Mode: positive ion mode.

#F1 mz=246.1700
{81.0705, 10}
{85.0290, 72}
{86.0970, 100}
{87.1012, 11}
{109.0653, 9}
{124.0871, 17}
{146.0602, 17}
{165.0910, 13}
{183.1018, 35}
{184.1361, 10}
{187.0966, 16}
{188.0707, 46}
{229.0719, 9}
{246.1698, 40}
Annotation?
Ion formula probably C12H24NO4+. RT = 91 s.
Annotated peaks: 246.1698: C12H24NO4+ precursor; 187.0966: C9H15O4+ loss of C3H9N; 183.1018: C10H15O3+ loss of C2H9NO; 165.0910: C10H13O2+ loss of C2H11NO2; 109.0653: C7H9O+ loss of C5H15NO3; 86.0970: C5H12N+ loss of C7H12O4; 85.0290: C4H5O2+ loss of C8H19NO2; 81.0705: C6H9+ loss of C6H15NO4

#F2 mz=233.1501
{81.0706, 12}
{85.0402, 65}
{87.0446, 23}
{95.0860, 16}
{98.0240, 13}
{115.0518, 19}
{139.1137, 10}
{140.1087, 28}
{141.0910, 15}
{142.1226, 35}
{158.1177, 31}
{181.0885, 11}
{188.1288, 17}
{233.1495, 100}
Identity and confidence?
Ion formula probably C10H21N2O4+. A better scan would help confirm this. RT = 91 s.
Annotated peaks: 233.1495: C10H21N2O4+ precursor; 188.1288: C9H18NO3+ loss of CH3NO; 158.1177: C8H16NO2+ loss of C2H5NO2; 142.1226: C8H16NO+ loss of C2H5NO3; 141.0910: C8H13O2+ loss of C2H8N2O2; 98.0240: C4H4NO2+ loss of C6H17NO2; 95.0860: C7H11+ loss of C3H10N2O4; 87.0446: C4H7O2+ loss of C6H14N2O2; 85.0402: C3H5N2O+ loss of C7H16O3; 81.0706: C6H9+ loss of C4H12N2O4

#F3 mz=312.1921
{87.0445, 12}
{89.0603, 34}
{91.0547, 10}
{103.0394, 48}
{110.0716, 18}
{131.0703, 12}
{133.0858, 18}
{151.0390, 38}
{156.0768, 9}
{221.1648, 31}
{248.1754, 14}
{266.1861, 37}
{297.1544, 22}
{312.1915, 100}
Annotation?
C15H26N3O4+; most likely C15H25N3O4 as [M+H]+. No structure assigned. RT = 98 s.
Annotated peaks: 312.1915: C15H26N3O4+ precursor; 266.1861: C14H24N3O2+ loss of CH2O2; 248.1754: C14H22N3O+ loss of CH2O2 + H2O; 221.1648: C13H21N2O+ loss of C2H5NO3; 156.0768: C6H10N3O2+ loss of C9H16O2; 151.0390: C8H7O3+ loss of C7H19N3O; 131.0703: C6H11O3+ loss of C9H15N3O; 110.0716: C5H8N3+; 103.0394: C4H7O3+; 91.0547: C7H7+; 87.0445: C4H7O2+

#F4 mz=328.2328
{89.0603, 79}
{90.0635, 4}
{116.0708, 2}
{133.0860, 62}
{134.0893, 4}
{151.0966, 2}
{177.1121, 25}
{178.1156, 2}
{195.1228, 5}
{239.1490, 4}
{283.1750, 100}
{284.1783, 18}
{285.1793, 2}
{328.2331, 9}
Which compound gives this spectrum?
[M+NH4]+ of C14H30O7; best candidate, uncertain: CCOCCOCCOCCOCCOCCOCCO. Class: Organooxygen compounds. RT = 98 s.
Annotated peaks: 328.2331: C14H34NO7+ precursor; 283.1750: C12H27O7+ loss of C2H7N; 195.1228: C8H19O5+ loss of C6H15NO2; 177.1121: C8H17O4+ loss of C6H17NO3; 133.0860: C6H13O3+ loss of C8H21NO4; 89.0603: C4H9O2+
Chance of each structure for C14H30O7 [M+NH4]+: CCOCCOCCOCCOCCOCCOCCO: 0.62; other: 0.38

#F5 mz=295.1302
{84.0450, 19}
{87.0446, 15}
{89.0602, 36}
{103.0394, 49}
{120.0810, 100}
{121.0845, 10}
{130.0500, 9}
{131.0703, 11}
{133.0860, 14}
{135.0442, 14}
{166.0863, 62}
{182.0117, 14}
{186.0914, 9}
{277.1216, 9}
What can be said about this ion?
Low-mass fragments fit 133.0860 C6H13O3+, 131.0703 C6H11O3+, 130.0500 C5H8NO3+, 120.0810 C8H10N+, 103.0394 C4H7O3+, 89.0602 C4H9O2+, 87.0446 C4H7O2+, 84.0450 C4H6NO+. Possible markers: 120.0810 (phenylalanine immonium), 89.0602 (polyethylene glycol unit), 84.0450 (glutamate or glutamine fragment). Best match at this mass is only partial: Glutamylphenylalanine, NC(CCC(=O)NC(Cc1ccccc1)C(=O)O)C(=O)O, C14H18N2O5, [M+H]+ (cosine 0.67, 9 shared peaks). RT = 98 s

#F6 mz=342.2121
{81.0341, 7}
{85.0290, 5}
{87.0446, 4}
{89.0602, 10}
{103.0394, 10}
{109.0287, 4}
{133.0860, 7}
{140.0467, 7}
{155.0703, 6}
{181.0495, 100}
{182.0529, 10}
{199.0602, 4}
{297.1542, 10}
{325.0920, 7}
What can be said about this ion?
Ion formula probably C14H32NO8+. RT = 99 s.
Annotated peaks: 297.1542: C12H25O8+ loss of C2H7N; 181.0495: C9H9O4+ loss of C5H23NO4; 155.0703: C8H11O3+ loss of C6H21NO5; 133.0860: C6H13O3+; 103.0394: C4H7O3+; 89.0602: C4H9O2+; 87.0446: C4H7O2+; 85.0290: C4H5O2+; 81.0341: C5H5O+

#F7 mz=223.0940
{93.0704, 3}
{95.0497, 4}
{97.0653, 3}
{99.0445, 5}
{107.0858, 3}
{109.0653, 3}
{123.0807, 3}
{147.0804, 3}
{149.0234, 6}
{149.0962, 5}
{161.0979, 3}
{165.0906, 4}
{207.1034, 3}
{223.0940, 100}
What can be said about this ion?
Ion formula probably C10H16NaO4+. RT = 100 s.
Annotated peaks: 223.0940: C10H16NaO4+ precursor; 165.0906: C10H13O2+ loss of H3NaO2; 149.0962: C10H13O+ loss of H3NaO3; 147.0804: C10H11O+ loss of H5NaO3; 109.0653: C7H9O+ loss of C3H7NaO3; 107.0858: C8H11+ loss of C2H5NaO4; 99.0445: C5H7O2+ loss of C5H9NaO2; 97.0653: C6H9O+ loss of C4H7NaO3; 95.0497: C6H7O+ loss of C4H9NaO3; 93.0704: C7H9+ loss of C3H7NaO4

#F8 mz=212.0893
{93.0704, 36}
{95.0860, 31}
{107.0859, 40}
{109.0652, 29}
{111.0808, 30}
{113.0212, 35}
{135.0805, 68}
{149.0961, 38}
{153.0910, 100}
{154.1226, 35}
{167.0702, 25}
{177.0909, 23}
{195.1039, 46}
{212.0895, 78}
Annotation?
Ion formula probably C8H15NNaO4+. RT = 100 s

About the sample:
Species named by the depositors: Homo sapiens
Instrument: Q Exactive
Preparation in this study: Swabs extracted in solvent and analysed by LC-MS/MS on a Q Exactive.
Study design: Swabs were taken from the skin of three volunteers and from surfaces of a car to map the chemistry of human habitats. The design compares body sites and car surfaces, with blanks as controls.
Area: driver
Material: car surface swab
Dataset: MS Group 3 through 3
Keywords: GNPS, Environmental Chemistry, Human Habitats
